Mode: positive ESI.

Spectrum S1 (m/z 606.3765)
strong (>30%): 106.049 [C3H8NO3+] 279.233 [C18H31O2+] 421.368 [C27H49O3+ (C3H8NO6P lost)] 606.377 [C30H57NO9P+ (precursor)]
medium (5-30%): 121.101 [C9H13+] 163.150 173.023 177.127 [C12H17O+] 246.941 263.163 [C16H23O3+] 347.332 [C24H43O+] 422.372 434.372 [C24H53NO3P+ (C6H4O6 lost)] 588.370 589.366 590.482 603.413 604.376
Assignment: Probably LPS 24:2, C30H56NO9P, as [M+H]+. Confidence 0.82. Retention time: 606 s.

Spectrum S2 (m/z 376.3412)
strong (>30%): 267.266 [C18H35O+ (C3H11NO3 lost)] 341.305 [C21H41O3+ (H2O + NH3 lost)] 342.306 359.314 [C21H43O4+ (NH3 lost)]
medium (5-30%): 95.086 [C7H11+] 97.101 [C7H13+] 109.100 [C8H13+] 268.271 360.319
weak (<5%): 81.069 [C6H9+] 85.101 [C6H13+] 137.132 [C10H17+] 285.274
Assignment: Probably MG 18:0, C21H42O4, as [M+NH4]+. Confidence 0.73. Retention time: 629 s.

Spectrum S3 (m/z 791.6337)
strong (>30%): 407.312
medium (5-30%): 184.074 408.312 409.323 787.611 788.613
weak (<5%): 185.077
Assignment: Ion formula probably C46H88NaO8+. Confidence 0.58. Retention time: 639 s.

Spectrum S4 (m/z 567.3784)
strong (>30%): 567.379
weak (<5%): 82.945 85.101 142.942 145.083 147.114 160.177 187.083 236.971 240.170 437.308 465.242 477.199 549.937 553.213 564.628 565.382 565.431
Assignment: Composition C29H56N2NaO5S+; not identified further. Another ion of the same compound would help confirm this. Retention time: 648 s.

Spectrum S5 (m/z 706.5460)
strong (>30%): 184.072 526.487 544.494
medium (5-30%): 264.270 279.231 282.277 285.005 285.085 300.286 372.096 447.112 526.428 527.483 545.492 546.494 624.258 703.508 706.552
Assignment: Mass differences fit C6H10O5 to 544.494, C6H12O6 to 526.487. No formula scored well. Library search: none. Retention time: 660 s.

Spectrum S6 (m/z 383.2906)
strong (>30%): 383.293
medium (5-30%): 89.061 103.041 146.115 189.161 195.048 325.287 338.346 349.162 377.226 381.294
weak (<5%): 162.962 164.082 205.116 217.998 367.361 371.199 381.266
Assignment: Ion formula probably C21H44KO3+. Another ion of the same compound would help confirm this. Retention time: 673 s.

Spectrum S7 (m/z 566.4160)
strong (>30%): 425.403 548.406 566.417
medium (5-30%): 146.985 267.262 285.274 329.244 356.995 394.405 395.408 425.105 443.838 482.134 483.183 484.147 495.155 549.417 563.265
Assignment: Ion formula probably C29H61NO7P+. Retention time: 674 s.

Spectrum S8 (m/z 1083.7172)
strong (>30%): 204.087 [C8H14NO5+]
medium (5-30%): 126.051 138.052 144.065 [C6H10NO3+] 168.062 186.076 [C8H12NO4+] 366.137 [C14H24NO10+] 528.191 538.521 539.526 556.530 557.533 880.640 [C46H90NO14+] 1083.707 [C54H103N2O19+ (precursor)]
weak (<5%): 206.094 [C15H12N+] 267.286 284.292 [C18H38NO+] 1063.704
Assignment: Likely formula C54H102N2O19 ([M+H]+, ion C54H103N2O19+). Likely class: Sphingolipids. Confidence 0.74. Retention time: 702 s.

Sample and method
Organism or sample type: Mus musculus
MS platform: maXis
Preparation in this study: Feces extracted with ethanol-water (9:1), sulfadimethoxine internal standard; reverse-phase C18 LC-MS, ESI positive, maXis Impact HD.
This injection: time: 6 months; genotype: wild type; health: NASH, obesity; treatment: high-fat diet; method: reverse phase C18, ESI positive, maXis Impact HD; strain: C57Bl/6; antibiotics: none; extract: ethanol-water (9:1); material: feces
Study: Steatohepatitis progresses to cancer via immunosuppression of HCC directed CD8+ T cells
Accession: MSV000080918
